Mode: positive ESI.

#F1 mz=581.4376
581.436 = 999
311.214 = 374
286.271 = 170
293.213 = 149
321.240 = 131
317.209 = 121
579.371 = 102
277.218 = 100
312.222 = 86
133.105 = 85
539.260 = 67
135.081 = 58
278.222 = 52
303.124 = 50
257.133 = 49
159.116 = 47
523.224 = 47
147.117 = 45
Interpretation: Composition C32H62NaO7+; not identified further. A better scan would help confirm this. tR 6.3 min.

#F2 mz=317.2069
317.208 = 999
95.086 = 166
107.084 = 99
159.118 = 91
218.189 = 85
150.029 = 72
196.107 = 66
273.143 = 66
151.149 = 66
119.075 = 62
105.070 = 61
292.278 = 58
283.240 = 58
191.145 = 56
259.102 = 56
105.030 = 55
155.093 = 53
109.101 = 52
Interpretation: Ion C18H30NaO3+, likely [M+Na]+ of C18H30O3; structure open. A better scan would help confirm this. Estimated probability 0.74. tR 6.3 min.
Candidates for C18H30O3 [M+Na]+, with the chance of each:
NP-40, CC(C)(C)CC(C)(C)c1ccc(OCCOCCO)cc1: 19%
other: 81%
Peak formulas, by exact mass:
m/z 95.086 C7H11+
m/z 105.030 C5H6NaO+
m/z 105.070 C8H9+
m/z 109.101 C8H13+
m/z 151.149 C11H19+
m/z 159.118 C12H15+
m/z 191.145 C13H19O+
m/z 273.143 C15H22NaO3+ loss of C3H8
m/z 317.208 C18H30NaO3+ precursor

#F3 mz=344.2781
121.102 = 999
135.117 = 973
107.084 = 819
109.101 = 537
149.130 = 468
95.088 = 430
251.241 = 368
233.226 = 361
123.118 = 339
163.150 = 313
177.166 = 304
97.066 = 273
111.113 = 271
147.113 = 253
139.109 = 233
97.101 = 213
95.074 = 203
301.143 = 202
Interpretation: Tentative composition C19H38NO4+. Estimated probability 0.80. tR 6.4 min.
Peak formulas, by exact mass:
m/z 97.066 C6H9O+
m/z 97.101 C7H13+
m/z 107.084 C8H11+
m/z 109.101 C8H13+
m/z 121.102 C9H13+
m/z 123.118 C9H15+
m/z 135.117 C10H15+
m/z 233.226 C17H29+

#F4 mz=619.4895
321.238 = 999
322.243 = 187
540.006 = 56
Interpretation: Tentative composition C36H68NaO6+. Estimated probability 0.82. tR 6.7 min.
Peak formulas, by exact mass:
m/z 321.238 C18H34NaO3+

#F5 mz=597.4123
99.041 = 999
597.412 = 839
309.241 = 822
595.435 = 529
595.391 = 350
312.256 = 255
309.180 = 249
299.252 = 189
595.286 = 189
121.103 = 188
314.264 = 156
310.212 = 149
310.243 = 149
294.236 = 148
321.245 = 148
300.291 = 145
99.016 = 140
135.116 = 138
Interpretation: Tentative composition C35H58NaO6+. Another ion of the same compound would help confirm this. Estimated probability 0.62. tR 6.8 min.
Peak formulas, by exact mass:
m/z 99.041 C3H8NaO2+
m/z 309.180 C19H26NaO2+
m/z 321.245 C20H33O3+
m/z 597.412 C35H58NaO6+ precursor

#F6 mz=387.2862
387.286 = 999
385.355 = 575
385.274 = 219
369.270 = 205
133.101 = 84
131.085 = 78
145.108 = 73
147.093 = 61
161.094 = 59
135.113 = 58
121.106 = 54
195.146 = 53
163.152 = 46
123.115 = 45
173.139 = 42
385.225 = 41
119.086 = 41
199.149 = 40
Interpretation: Tentative composition C25H39O3+. A better scan would help confirm this. tR 6.8 min.

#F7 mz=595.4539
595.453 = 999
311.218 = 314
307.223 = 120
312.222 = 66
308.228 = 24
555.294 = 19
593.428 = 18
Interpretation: Ion C33H64NaO7+, likely [M+Na]+ of C33H64O7; structure open. Another ion of the same compound would help confirm this. Estimated probability 0.72. tR 6.9 min.
Peak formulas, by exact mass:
m/z 307.223 C17H32NaO3+
m/z 595.453 C33H64NaO7+ precursor

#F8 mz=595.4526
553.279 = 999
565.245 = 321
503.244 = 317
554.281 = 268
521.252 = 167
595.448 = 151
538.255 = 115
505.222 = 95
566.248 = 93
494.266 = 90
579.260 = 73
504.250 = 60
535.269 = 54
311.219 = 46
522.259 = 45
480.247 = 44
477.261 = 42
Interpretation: Tentative composition C33H64NaO7+. Another ion of the same compound would help confirm this. Much of the strong signal is not assigned to this ion. tR 7.0 min.

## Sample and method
Source given for the study: animalia
Mass spectrometer: maXis
Preparation in this study: Bile extracts, positive mode LC-MS/MS on a Bruker maXis instrument.
Sample: material: feces; method: positive mode LC-MS/MS, maXis
Data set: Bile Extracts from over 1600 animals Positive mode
